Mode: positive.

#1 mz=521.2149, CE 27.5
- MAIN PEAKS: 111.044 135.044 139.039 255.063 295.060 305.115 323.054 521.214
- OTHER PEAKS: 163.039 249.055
Best ion formula, uncertain: C28H34NaO8+. Confidence 0.60.
Peak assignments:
  111.044 C6H7O2+
  135.044 C8H7O2+
  139.039 C7H7O3+
  163.039 C9H7O3+
  249.055 C16H9O3+
  255.063 C13H12NaO4+
  295.060 C17H11O5+
  305.115 C18H18NaO3+
  323.054 C16H12NaO6+
  521.214 C28H34NaO8+ precursor

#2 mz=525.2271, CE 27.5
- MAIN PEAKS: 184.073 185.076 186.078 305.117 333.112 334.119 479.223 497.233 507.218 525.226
Losses from the precursor: H2O to 507.218, CO to 497.233, CH2O2 to 479.223.

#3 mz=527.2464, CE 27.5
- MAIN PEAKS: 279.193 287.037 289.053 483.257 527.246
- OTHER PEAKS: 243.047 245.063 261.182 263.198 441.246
C24H40NaO11+; most likely C24H40O11 as [M+Na]+. No structure assigned. Confidence 0.89.
Peak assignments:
  243.047 C8H12NaO7+
  245.063 C8H14NaO7+
  261.182 C15H26NaO2+
  263.198 C15H28NaO2+
  279.193 C15H28NaO3+
  287.037 C9H12NaO9+
  289.053 C9H14NaO9+
  483.257 C23H40NaO9+
  527.246 C24H40NaO11+ precursor

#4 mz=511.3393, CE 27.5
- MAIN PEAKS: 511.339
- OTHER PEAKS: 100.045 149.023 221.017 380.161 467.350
C30H48NaO5+; most likely C30H48O5 as [M+Na]+. No structure assigned. Confidence 0.83.
Ranked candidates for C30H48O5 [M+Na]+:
  0.30 euscaphic acid, CC1CCC2(C(=O)O)CCC3(C)C(=CCC4C5(C)CC(O)C(O)C(C)(C)C5CCC43C)C2C1(C)O
  0.17 Asiatic Acid, CC1CCC2(C(=O)O)CCC3(C)C(=CCC4C5(C)CC(O)C(O)C(C)(CO)C5CCC43C)C2C1C
  0.07 bayogenin, CC1(C)CCC2(C(=O)O)CCC3(C)C(=CCC4C5(C)CC(O)C(O)C(C)(CO)C5CCC43C)C2C1
  0.46 none of these
Peak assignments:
  149.023 C8H5O3+
  467.350 C29H48NaO3+
  511.339 C30H48NaO5+ precursor

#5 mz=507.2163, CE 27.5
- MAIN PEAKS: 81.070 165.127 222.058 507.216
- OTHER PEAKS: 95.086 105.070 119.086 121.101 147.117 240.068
Formula candidates: C25H35N2O7S+ (88% of fragment height). Low-mass fragments fit 165.127 C11H17O+, 147.117 C11H15+, 121.101 C9H13+, 119.086 C9H11+, 105.070 C8H9+, 95.086 C7H11+, 81.070 C6H9+.

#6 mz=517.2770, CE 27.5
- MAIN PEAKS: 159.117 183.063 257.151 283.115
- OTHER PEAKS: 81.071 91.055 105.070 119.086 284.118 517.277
Formula candidates: C27H42NaO8+ (91% of fragment height). Low-mass fragments fit 159.117 C12H15+.

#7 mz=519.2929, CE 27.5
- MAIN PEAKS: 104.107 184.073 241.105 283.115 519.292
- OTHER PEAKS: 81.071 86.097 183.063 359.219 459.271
Low-mass fragments fit 104.107 C5H14NO+, 86.097 C5H12N+.

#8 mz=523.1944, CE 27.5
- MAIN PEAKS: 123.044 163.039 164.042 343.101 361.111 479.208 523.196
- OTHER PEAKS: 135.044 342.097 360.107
Low-mass fragments fit 123.044 C7H7O2+.

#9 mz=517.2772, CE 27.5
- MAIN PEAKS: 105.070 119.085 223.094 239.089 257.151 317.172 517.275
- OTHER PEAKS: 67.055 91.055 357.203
Best ion formula, uncertain: C27H42NaO8+. Confidence 0.60.
Peak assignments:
  67.055 C5H7+
  91.055 C7H7+
  105.070 C8H9+
  119.085 C9H11+
  223.094 C10H16NaO4+
  239.089 C10H16NaO5+
  257.151 C15H22NaO2+
  317.172 C17H26NaO4+
  517.275 C27H42NaO8+ precursor

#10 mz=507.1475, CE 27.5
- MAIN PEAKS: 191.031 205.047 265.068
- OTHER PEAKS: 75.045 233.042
Best ion formula, uncertain: C22H28NaO12+. Confidence 0.68.
Peak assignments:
  75.045 C3H7O2+
  191.031 C8H8NaO4+
  205.047 C9H10NaO4+
  233.042 C10H10NaO5+
  265.068 C11H14NaO6+

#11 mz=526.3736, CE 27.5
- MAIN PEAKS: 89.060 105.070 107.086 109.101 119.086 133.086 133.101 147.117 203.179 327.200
C29H52NO7+; most likely C29H48O7 as [M+NH4]+. No structure assigned. Confidence 0.79.
Peak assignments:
  105.070 C8H9+
  107.086 C8H11+
  109.101 C8H13+
  119.086 C9H11+
  133.101 C10H13+
  147.117 C11H15+
  203.179 C15H23+

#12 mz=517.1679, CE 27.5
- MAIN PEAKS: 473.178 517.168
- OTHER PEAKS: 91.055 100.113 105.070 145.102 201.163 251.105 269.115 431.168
Formula candidates: C24H30NaO11+ (87% of fragment height). Losses from the precursor: CO2 to 473.178, C3H2O3 to 431.168. Low-mass fragments fit 145.102 C11H13+, 105.070 C8H9+, 100.113 C6H14N+.

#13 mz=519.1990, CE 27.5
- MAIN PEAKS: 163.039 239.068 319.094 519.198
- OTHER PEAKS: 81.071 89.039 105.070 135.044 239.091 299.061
Best ion formula, uncertain: C28H32NaO8+. Confidence 0.71.
Peak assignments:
  135.044 C8H7O2+
  163.039 C9H7O3+
  239.068 C13H12NaO3+
  319.094 C18H16NaO4+
  519.198 C28H32NaO8+ precursor

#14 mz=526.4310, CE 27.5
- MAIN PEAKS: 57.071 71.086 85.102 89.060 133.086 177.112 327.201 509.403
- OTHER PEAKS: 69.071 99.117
Tentatively CCCCCCCCCCCCCOCCOCCOCCOCCOCCOCCOCCO or a related isomer (C27H56O8, [M+NH4]+). Likely class: Organooxygen compounds. Confidence 0.69.
Ranked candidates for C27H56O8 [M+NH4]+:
  0.69 CCCCCCCCCCCCCOCCOCCOCCOCCOCCOCCOCCO
  0.04 CC(C)CCCCCCCCCCOCCOCCOCCOCCOCCOCCOCCO
  0.27 none of these
Peak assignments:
  57.071 C4H9+
  69.071 C5H9+
  71.086 C5H11+
  85.102 C6H13+
  99.117 C7H15+
  327.201 C14H31O8+

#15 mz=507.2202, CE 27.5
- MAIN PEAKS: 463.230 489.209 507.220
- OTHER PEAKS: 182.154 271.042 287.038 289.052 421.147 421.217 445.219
C24H36NaO10+; most likely C24H36O10 as [M+Na]+. No structure assigned. Confidence 0.73.
Peak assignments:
  271.042 C9H12NaO8+
  287.038 C9H12NaO9+
  421.147 C19H26NaO9+
  445.219 C23H34NaO7+
  463.230 C23H36NaO8+
  489.209 C24H34NaO9+
  507.220 C24H36NaO10+ precursor

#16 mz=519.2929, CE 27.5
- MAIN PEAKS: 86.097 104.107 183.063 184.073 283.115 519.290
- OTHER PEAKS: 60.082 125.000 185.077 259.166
Low-mass fragments fit 104.107 C5H14NO+, 86.097 C5H12N+.

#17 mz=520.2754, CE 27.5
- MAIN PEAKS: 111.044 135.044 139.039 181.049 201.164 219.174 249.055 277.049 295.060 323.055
C24H42NO11+; most likely C24H38O11 as [M+NH4]+. No structure assigned. Confidence 0.77.
Peak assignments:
  111.044 C6H7O2+
  135.044 C8H7O2+
  139.039 C7H7O3+
  181.049 C9H9O4+
  201.164 C15H21+
  219.174 C15H23O+
  249.055 C16H9O3+
  277.049 C17H9O4+

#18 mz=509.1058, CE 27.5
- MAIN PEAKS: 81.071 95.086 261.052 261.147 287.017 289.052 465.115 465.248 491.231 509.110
Low-mass fragments fit 95.086 C7H11+.

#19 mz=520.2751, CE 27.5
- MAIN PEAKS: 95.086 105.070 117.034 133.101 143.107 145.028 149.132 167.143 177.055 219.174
Best ion formula, uncertain: C24H42NO11+. Confidence 0.60.
Peak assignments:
  95.086 C7H11+
  105.070 C8H9+
  117.034 C8H5O+
  133.101 C10H13+
  143.107 C8H15O2+
  145.028 C9H5O2+
  149.132 C11H17+
  167.143 C11H19O+
  177.055 C10H9O3+
  219.174 C15H23O+

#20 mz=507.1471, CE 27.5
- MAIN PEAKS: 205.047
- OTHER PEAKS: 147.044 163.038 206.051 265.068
Best ion formula, uncertain: C22H28NaO12+. Confidence 0.73.
Peak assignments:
  163.038 C7H8NaO3+
  205.047 C9H10NaO4+
  265.068 C11H14NaO6+

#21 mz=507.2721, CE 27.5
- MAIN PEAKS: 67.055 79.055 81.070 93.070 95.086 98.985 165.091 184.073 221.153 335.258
Low-mass fragments fit 95.086 C7H11+, 93.070 C7H9+, 81.070 C6H9+, 79.055 C6H7+.

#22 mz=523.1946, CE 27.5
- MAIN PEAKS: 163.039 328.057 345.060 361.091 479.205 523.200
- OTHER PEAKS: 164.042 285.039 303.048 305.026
Losses from the precursor: CO2 to 479.205.

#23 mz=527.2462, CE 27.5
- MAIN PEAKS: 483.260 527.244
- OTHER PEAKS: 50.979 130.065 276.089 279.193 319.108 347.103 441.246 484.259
Losses from the precursor: C3H2O3 to 441.246. Low-mass fragments fit 130.065 C9H8N+.

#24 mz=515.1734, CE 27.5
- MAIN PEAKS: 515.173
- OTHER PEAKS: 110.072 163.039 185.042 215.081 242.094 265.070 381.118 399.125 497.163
Best ion formula, uncertain: C21H32NaO13+. Confidence 0.57.
Peak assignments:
  163.039 C9H7O3+
  185.042 C6H10NaO5+
  265.070 C11H14NaO6+
  381.118 C18H21O9+
  497.163 C21H30NaO12+
  515.173 C21H32NaO13+ precursor

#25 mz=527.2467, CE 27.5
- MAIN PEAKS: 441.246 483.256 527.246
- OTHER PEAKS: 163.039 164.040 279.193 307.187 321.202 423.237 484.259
C24H40NaO11+; most likely C24H40O11 as [M+Na]+. No structure assigned. Confidence 0.72.
Peak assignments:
  163.039 C9H7O3+
  279.193 C15H28NaO3+
  307.187 C16H28NaO4+
  441.246 C21H38NaO8+
  483.256 C23H40NaO9+
  527.246 C24H40NaO11+ precursor

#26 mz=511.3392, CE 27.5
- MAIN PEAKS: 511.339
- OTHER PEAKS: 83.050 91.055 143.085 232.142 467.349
C30H48NaO5+; most likely C30H48O5 as [M+Na]+. No structure assigned. Likely class: Prenol lipids. Confidence 0.84.
Ranked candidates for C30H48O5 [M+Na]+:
  0.30 euscaphic acid, CC1CCC2(C(=O)O)CCC3(C)C(=CCC4C5(C)CC(O)C(O)C(C)(C)C5CCC43C)C2C1(C)O
  0.19 Asiatic Acid, CC1CCC2(C(=O)O)CCC3(C)C(=CCC4C5(C)CC(O)C(O)C(C)(CO)C5CCC43C)C2C1C
  0.08 bayogenin, CC1(C)CCC2(C(=O)O)CCC3(C)C(=CCC4C5(C)CC(O)C(O)C(C)(CO)C5CCC43C)C2C1
  0.03 arjunic acid, CC1(C)CCC2(C(=O)O)CCC3(C)C(=CCC4C5(C)CC(O)C(O)C(C)(C)C5CCC43C)C2C1O
  0.40 none of these
Peak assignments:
  83.050 C5H7O+
  91.055 C7H7+
  143.085 C11H11+
  467.349 C29H48NaO3+
  511.339 C30H48NaO5+ precursor

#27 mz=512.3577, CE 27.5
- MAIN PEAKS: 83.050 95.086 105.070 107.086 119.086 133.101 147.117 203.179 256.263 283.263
Best ion formula, uncertain: C28H50NO7+. Confidence 0.88.
Peak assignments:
  83.050 C5H7O+
  95.086 C7H11+
  105.070 C8H9+
  107.086 C8H11+
  119.086 C9H11+
  133.101 C10H13+
  147.117 C11H15+
  203.179 C15H23+
  256.263 C16H34NO+
  283.263 C18H35O2+

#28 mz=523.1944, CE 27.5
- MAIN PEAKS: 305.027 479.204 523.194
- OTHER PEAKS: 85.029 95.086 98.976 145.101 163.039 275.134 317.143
Best ion formula, uncertain: C27H32NaO9+. Confidence 0.63.
Peak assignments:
  95.086 C7H11+
  163.039 C9H7O3+
  305.027 C12H10NaO8+
  479.204 C26H32NaO7+
  523.194 C27H32NaO9+ precursor

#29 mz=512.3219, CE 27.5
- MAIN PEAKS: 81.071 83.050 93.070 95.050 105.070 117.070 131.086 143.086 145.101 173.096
C27H46NO8+; most likely C27H42O8 as [M+NH4]+. No structure assigned. Confidence 0.82.
Peak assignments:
  81.071 C6H9+
  83.050 C5H7O+
  93.070 C7H9+
  95.050 C6H7O+
  105.070 C8H9+
  117.070 C9H9+
  131.086 C10H11+
  143.086 C11H11+
  145.101 C11H13+
  173.096 C12H13O+

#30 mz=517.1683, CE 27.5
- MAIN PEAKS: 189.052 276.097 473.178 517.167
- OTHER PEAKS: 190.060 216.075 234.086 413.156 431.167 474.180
C24H30NaO11+; most likely C24H30O11 as [M+Na]+. No structure assigned. Confidence 0.72.
Peak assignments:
  189.052 C9H10NaO3+
  276.097 C13H17NaO5+•
  413.156 C21H26NaO7+
  473.178 C23H30NaO9+
  517.167 C24H30NaO11+ precursor

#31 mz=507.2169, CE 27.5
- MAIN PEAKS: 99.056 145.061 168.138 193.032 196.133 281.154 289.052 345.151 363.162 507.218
Formula candidates: C26H31N6O3S+ (93% of fragment height). Low-mass fragments fit 168.138 C10H18NO+, 145.061 C5H9N2O3+, 99.056 C4H7N2O+.

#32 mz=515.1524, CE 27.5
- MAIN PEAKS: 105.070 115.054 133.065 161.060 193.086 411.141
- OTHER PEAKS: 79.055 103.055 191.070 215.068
Best ion formula, uncertain: C24H28NaO11+. Confidence 0.51.
Peak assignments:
  79.055 C6H7+
  103.055 C8H7+
  105.070 C8H9+
  115.054 C9H7+
  133.065 C9H9O+
  161.060 C10H9O2+
  191.070 C11H11O3+
  193.086 C11H13O3+
  215.068 C11H12NaO3+
  411.141 C21H24NaO7+

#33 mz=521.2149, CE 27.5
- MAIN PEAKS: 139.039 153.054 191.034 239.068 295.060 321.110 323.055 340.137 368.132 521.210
Low-mass fragments fit 153.054 C8H9O3+, 139.039 C7H7O3+.

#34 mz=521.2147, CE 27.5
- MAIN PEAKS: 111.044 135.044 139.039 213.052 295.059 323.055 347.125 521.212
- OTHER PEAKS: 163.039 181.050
Low-mass fragments fit 139.039 C7H7O3+, 111.044 C6H7O2+.
